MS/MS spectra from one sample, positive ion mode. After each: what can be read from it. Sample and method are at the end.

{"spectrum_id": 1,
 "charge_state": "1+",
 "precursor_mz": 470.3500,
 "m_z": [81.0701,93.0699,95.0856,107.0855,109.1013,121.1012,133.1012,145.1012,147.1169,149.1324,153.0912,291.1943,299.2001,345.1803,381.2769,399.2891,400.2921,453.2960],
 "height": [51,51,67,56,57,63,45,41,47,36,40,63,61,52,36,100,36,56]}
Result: C26H48NO6+; most likely C26H44O6 as [M+NH4]+. No structure assigned. A better scan would help confirm this. Retention time: 4.7 min.

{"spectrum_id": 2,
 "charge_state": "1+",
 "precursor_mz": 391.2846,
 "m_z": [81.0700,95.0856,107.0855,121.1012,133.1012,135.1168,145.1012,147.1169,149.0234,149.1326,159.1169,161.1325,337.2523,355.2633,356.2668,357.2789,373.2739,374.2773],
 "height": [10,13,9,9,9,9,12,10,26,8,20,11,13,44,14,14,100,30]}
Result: C24H39O4+; most likely C24H38O4 as [M+H]+. No structure assigned. Retention time: 4.7 min.
Structure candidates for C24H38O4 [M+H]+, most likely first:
  CC(CCC(=O)O)C1CCC2C3CC(=O)C4CC(O)CCC4(C)C3CCC12C 0.09
  3beta,7beta-Dihydroxychol-5-en-24-oic Acid, CC(CCC(=O)O)C1CCC2C3C(O)C=C4CC(O)CCC4(C)C3CCC12C 0.04
  something else 0.87

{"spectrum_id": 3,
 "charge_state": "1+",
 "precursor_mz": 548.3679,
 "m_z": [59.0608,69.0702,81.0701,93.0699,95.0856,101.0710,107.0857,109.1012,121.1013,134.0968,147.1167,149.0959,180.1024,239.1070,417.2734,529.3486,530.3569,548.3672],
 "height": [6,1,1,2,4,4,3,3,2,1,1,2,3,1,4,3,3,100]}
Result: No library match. Ranked ion formulas (unconfirmed): C30H50N3O6+ 0.41. Precursor loses H2O to 530.3569. By mass alone: 121.1013 C9H13+, 109.1012 C8H13+, 107.0857 C8H11+, 101.0710 C4H9N2O+, 95.0856 C7H11+, 93.0699 C7H9+, 69.0702 C5H9+, 59.0608 C2H7N2+. Retention time: 4.7 min.

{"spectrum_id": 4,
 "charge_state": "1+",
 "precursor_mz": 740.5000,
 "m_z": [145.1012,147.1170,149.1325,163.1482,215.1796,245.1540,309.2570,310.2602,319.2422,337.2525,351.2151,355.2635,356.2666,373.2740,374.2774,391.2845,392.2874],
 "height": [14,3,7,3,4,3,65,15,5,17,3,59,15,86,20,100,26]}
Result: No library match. Formula: undetermined. By mass alone: 149.1325 C11H17+, 145.1012 C11H13+. Retention time: 4.7 min.

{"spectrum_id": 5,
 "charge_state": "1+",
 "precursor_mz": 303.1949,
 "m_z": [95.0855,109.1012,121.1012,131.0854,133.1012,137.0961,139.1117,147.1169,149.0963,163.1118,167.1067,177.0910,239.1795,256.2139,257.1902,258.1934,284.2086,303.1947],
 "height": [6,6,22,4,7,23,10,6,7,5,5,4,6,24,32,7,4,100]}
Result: C19H27O3+; most likely C19H26O3 as [M+H]+. No structure assigned. Likely class: Prenol lipids. Retention time: 4.8 min.
Structure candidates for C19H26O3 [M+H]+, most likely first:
  CC1(C(=O)O)CCCC2(C)C3=CCC4CC3(CCC12)CC4=O 0.14
  CC12CCCC3(COC1=O)C1CCC4CC1(CCC23)CC4=O 0.10
  CC12CCCC3(OC1=O)C2CCC12CC(=O)C(CCC13C)C2 0.05
  something else 0.71

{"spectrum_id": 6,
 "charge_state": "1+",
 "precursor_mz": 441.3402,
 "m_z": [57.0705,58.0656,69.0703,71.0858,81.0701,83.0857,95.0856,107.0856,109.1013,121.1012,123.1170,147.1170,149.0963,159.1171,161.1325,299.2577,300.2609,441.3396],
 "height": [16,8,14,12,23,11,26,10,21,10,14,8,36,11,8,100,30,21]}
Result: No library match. Formula: undetermined. By mass alone: 123.1170 C9H15+, 109.1013 C8H13+, 95.0856 C7H11+, 83.0857 C6H11+, 81.0701 C6H9+, 71.0858 C5H11+, 69.0703 C5H9+, 57.0705 C4H9+. Retention time: 4.9 min.

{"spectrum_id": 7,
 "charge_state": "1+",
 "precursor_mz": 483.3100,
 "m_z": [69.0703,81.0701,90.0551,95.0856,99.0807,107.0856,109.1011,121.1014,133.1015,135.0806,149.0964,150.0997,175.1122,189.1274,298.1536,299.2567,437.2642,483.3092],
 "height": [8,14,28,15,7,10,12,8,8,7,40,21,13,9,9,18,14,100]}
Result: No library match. Formula: undetermined. By mass alone: 133.1015 C10H13+, 121.1014 C9H13+, 109.1011 C8H13+, 107.0856 C8H11+, 95.0856 C7H11+, 90.0551 C3H8NO2+, 81.0701 C6H9+, 69.0703 C5H9+. Retention time: 4.9 min.

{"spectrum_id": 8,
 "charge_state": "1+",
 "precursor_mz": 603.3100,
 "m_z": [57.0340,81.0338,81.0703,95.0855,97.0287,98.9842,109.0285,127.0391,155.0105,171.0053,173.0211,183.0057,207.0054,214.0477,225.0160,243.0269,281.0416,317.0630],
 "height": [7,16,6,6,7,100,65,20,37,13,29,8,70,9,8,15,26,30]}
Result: Best ion formula, uncertain: C26H52O13P+. Retention time: 5.0 min.

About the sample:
Sample origin: Rattus norvegicus
Acquired on: Q Exactive
Material: feces
Project: ONR RatStudy
Repository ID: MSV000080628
